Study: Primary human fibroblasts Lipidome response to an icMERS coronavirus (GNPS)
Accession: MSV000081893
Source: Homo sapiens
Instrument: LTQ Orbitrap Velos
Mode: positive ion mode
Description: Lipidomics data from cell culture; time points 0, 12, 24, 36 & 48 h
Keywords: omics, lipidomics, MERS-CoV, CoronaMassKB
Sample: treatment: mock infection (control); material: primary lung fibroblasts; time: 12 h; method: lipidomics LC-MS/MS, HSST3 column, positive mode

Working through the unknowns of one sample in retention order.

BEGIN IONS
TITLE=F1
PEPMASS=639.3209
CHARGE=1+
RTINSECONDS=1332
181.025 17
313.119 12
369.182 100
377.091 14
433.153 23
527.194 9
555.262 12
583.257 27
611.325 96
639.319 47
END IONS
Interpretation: Neutral losses: CO to 611.325, C4H8 to 583.257. Ranked ion formulas (unconfirmed): C42H43N2O4+ (score 0.21, explains 97%). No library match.

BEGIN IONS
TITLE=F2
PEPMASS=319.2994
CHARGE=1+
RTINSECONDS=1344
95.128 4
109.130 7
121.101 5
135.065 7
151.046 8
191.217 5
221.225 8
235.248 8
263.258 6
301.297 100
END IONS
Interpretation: Composition C22H39O+; not identified further. This scan alone may not settle the call. Much of the strong signal is not assigned to this ion.

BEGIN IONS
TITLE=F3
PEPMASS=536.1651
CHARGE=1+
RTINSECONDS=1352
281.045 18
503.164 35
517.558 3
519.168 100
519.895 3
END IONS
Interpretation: Reads as siloxane background ion. This scan alone may not settle the call. (p = 0.93)

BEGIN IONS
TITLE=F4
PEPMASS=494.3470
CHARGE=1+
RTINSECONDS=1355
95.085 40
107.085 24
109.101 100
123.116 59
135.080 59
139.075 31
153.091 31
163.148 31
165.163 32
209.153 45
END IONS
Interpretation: C28H48NO6+; most likely C28H44O6 as [M+NH4]+. No structure assigned. (p = 0.77).
Annotated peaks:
  209.153 C13H21O2+
  165.163 C12H21+
  163.148 C12H19+
  153.091 C9H13O2+
  139.075 C8H11O2+
  135.080 C9H11O+
  123.116 C9H15+
  109.101 C8H13+
  107.085 C8H11+
  95.085 C7H11+

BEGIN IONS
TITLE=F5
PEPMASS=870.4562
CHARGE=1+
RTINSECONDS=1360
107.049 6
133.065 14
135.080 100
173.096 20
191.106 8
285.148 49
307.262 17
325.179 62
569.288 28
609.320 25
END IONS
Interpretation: C54H64NO9+; most likely C54H60O9 as [M+NH4]+. No structure assigned. Likely class: Benzene and substituted derivatives. (p = 0.82).
Annotated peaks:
  609.320 C39H45O6+
  569.288 C36H41O6+
  325.179 C21H25O3+
  307.262 C20H35O2+
  285.148 C18H21O3+
  191.106 C12H15O2+
  173.096 C12H13O+
  135.080 C9H11O+
  133.065 C9H9O+
  107.049 C7H7O+
Possible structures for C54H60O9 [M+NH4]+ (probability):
  CC1(C)c2ccc(cc2)OCC(O)COc2ccc(cc2)C(C)(C)c2ccc(cc2)OCC(O)COc2ccc(cc2)C(C)(C)c2ccc(cc2)OCC(O)COc2ccc1cc2: 0.16
  CC(C)(c1ccc(O)cc1)c1ccc(OCC(O)COc2ccc(C(C)(C)c3ccc(OCC(O)COc4ccc(C(C)(C)c5ccc(OCC6CO6)cc5)cc4)cc3)cc2)cc1 (in silico): 0.06
  C=C(C)c1ccccc1OCC(O)COc1ccc(C(C)(C)c2ccc(OCC(O)COc3ccc(C(C)(C)c4ccc(OCC(O)COc5ccccc5)cc4)cc3)cc2)cc1 (in silico): 0.03
  other: 0.75

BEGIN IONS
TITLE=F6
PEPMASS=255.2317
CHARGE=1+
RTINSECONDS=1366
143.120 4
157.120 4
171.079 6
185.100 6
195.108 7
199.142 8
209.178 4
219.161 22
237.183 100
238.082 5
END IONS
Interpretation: Composition C16H31O2+; not identified further. This scan alone may not settle the call. Much of the strong signal is not assigned to this ion.

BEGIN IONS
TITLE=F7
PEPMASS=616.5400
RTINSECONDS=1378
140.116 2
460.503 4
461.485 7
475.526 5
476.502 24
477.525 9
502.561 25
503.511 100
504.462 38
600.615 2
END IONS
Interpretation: Reads as inorganic or metal-containing ion. (p = 0.80)

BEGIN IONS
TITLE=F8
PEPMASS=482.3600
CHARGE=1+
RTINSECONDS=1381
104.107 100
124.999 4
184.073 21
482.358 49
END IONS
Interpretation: Likely the lipid LPC O-16:0 (C24H52NO6P, [M+H]+). (p = 0.83).
Annotated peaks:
  482.358 precursor
  184.073 C5H15NO4P+
  124.999 C2H6O4P+
  104.107 C5H14NO+

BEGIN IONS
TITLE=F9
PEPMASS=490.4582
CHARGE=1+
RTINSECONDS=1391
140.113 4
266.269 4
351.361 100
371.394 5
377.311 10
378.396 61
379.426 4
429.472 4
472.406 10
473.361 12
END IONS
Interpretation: C28H56N7+; most likely C28H55N7 as [M+H]+. No structure assigned. This scan alone may not settle the call. (p = 0.85)

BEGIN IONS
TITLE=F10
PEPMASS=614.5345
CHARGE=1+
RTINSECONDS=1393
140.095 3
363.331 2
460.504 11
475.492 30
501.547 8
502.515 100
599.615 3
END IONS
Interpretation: Reads as inorganic or metal-containing ion. (p = 0.80)

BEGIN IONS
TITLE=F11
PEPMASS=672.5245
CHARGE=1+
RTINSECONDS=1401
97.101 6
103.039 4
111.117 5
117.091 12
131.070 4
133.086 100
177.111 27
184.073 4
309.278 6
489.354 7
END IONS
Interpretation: C34H74NO11+; most likely C34H70O11 as [M+NH4]+. No structure assigned. Likely class: Organooxygen compounds. This scan alone may not settle the call. (p = 0.81).
Annotated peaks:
  309.278 C20H37O2+
  177.111 C8H17O4+
  133.086 C6H13O3+
  131.070 C6H11O3+
  117.091 C6H13O2+
  111.117 C8H15+
  103.039 C4H7O3+
  97.101 C7H13+
Possible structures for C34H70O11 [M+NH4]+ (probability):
  CCCCCCCCCCCCCCOCCOCCOCCOCCOCCOCCOCCOCCOCCOCCO: 0.39
  other: 0.61

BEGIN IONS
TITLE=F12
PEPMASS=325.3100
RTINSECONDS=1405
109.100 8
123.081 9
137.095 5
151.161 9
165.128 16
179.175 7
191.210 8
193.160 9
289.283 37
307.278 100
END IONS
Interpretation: Composition C21H41O2+; not identified further. This scan alone may not settle the call. Much of the strong signal is not assigned to this ion.

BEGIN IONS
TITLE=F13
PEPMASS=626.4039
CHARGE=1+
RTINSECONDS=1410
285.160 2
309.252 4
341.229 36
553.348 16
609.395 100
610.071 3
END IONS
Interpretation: Composition C37H56NO7+; not identified further. This scan alone may not settle the call. Much of the strong signal is not assigned to this ion.

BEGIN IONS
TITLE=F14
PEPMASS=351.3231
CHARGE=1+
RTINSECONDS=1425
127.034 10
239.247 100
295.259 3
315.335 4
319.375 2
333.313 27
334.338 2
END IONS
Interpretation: C19H39N6+; most likely C19H38N6 as [M+H]+. No structure assigned. This scan alone may not settle the call. (p = 0.74).
Annotated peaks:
  239.247 C15H31N2+
Possible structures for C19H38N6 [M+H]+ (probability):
  CC(C)(C)CC(C)(C)Nc1nc(N)nc(NC(C)(C)CC(C)(C)C)n1 (in silico): 0.13
  other: 0.87

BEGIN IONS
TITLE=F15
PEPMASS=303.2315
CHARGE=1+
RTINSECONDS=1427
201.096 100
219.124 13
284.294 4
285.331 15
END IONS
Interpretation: Tentative composition C20H31O2+. This scan alone may not settle the call. Much of the strong signal is not assigned to this ion.

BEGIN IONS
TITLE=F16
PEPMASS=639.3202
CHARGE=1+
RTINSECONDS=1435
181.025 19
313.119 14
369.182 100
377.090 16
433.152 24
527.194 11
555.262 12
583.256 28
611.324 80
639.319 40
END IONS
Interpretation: Neutral losses: CO to 611.324, C4H8 to 583.256. Ranked ion formulas (unconfirmed): C42H43N2O4+ (score 0.22, explains 100%). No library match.

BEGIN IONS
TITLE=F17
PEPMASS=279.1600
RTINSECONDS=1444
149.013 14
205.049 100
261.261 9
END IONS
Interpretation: Composition C16H23O4+; not identified further. This scan alone may not settle the call. Much of the strong signal is not assigned to this ion.

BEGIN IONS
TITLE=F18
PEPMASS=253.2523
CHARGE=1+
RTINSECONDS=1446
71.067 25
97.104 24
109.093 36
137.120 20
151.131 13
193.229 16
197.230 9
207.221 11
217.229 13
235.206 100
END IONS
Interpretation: Composition C17H33O+; not identified further. This scan alone may not settle the call. Much of the strong signal is not assigned to this ion.

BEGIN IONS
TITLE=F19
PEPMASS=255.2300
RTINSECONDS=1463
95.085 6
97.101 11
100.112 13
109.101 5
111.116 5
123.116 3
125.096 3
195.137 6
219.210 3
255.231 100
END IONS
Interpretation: Composition C16H31O2+; not identified further. (p = 1.00).
Annotated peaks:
  255.231 precursor
  219.210 C16H27+
  125.096 C8H13O+
  123.116 C9H15+
  111.116 C8H15+
  109.101 C8H13+
  97.101 C7H13+
  95.085 C7H11+

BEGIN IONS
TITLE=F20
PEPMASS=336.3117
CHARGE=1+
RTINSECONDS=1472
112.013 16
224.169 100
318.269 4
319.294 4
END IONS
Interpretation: Composition C19H38N5+; not identified further. This scan alone may not settle the call. Much of the strong signal is not assigned to this ion.

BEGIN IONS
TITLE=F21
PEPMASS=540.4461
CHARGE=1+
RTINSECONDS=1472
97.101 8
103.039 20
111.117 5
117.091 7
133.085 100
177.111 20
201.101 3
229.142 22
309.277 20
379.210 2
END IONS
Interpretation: C28H62NO8+; most likely C28H58O8 as [M+NH4]+. No structure assigned. Likely class: Organooxygen compounds. This scan alone may not settle the call. (p = 0.90).
Annotated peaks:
  229.142 C12H21O4+
  117.091 C6H13O2+
  111.117 C8H15+
  103.039 C4H7O3+
  97.101 C7H13+
Possible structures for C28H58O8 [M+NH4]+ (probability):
  CCCCCCCCCCCCCCOCCOCCOCCOCCOCCOCCOCCO: 0.43
  other: 0.57

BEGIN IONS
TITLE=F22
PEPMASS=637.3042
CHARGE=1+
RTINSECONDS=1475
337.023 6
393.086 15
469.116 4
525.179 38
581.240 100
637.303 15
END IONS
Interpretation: Tentative composition C33H51O8P2+. Another ion of the same compound would help confirm this. (p = 0.79).
Annotated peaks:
  637.303 precursor
  581.240 C29H43O8P2+
  525.179 C25H35O8P2+
  469.116 C21H27O8P2+
  393.086 C15H23O8P2+

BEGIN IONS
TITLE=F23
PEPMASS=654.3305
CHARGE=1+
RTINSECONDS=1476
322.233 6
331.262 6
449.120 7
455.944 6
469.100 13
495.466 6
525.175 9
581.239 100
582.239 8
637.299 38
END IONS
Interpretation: Tentatively CC(C)(C)c1ccc(OP2(=O)OCC3(CO2)COP(=O)(Oc2ccc(C(C)(C)C)cc2C(C)(C)C)OC3)c(C(C)(C)C)c1 or a related isomer (C33H50O8P2, [M+NH4]+). (p = 0.50).
Annotated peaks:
  637.299 C33H51O8P2+
  582.239 C28H42NO8P2+
  581.239 C29H43O8P2+
  525.175 C25H35O8P2+
  331.262 C22H35O2+
Possible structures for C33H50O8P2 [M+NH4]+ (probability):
  CC(C)(C)c1ccc(OP2(=O)OCC3(CO2)COP(=O)(Oc2ccc(C(C)(C)C)cc2C(C)(C)C)OC3)c(C(C)(C)C)c1: 0.21
  other: 0.79

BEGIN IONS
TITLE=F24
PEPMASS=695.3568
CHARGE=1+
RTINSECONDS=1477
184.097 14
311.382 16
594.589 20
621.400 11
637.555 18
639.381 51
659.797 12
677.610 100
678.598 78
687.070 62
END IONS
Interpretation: Tentative composition C35H57N2O8P2+. Another ion of the same compound would help confirm this. Much of the strong signal is not assigned to this ion.

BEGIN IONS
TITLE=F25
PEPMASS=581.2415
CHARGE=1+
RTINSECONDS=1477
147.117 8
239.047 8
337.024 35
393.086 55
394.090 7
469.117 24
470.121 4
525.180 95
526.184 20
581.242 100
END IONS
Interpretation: Neutral losses: C4H8 to 525.180. By mass alone: 147.117 C11H15+. Formula: undetermined. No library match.

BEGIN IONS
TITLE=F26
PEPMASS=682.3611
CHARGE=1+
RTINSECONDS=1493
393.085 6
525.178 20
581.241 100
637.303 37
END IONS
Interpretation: Neutral losses: C2H7N to 637.303. Ranked ion formulas (unconfirmed): C31H56NO15+ (score 0.36, explains 95%). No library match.

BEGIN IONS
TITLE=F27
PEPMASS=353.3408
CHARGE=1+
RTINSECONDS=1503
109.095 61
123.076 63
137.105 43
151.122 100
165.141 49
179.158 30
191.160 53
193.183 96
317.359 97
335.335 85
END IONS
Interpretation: Composition C23H45O2+; not identified further. This scan alone may not settle the call. Much of the strong signal is not assigned to this ion.

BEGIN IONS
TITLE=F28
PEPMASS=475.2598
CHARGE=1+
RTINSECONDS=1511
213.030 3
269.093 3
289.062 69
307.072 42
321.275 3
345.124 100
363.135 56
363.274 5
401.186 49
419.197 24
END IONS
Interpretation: Neutral losses: C4H8 to 419.197. Ranked ion formulas (unconfirmed): C26H39N2O4S+ (score 0.11, explains 100%). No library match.

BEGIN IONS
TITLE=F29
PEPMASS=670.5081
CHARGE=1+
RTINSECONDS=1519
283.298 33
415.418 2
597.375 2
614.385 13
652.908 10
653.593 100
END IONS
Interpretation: Composition C34H72NO11+; not identified further. This scan alone may not settle the call. Much of the strong signal is not assigned to this ion.

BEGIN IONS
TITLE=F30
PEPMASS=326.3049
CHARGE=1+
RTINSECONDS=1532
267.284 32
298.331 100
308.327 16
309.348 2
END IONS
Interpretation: Tentative composition C20H40NO2+. Much of the strong signal is not assigned to this ion.

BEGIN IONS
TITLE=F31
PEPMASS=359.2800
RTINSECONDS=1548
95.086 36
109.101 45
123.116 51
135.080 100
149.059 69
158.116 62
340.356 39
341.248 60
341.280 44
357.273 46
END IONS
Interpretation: By mass alone: 123.116 C9H15+, 109.101 C8H13+, 95.086 C7H11+. Formula: undetermined. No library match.

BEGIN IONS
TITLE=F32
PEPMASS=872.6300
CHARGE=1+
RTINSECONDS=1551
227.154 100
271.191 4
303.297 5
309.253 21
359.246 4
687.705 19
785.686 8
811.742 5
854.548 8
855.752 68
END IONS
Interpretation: Composition C44H90NO15+; not identified further. This scan alone may not settle the call. Much of the strong signal is not assigned to this ion.

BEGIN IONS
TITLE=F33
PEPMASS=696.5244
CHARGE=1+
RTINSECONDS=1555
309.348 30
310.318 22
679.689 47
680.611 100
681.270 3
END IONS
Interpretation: Composition C36H74NO11+; not identified further. This scan alone may not settle the call. Much of the strong signal is not assigned to this ion.

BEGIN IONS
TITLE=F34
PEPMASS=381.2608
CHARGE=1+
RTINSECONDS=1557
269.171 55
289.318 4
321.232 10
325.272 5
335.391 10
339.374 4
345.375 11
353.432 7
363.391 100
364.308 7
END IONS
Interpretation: Tentative composition C20H38NaO5+. This scan alone may not settle the call.
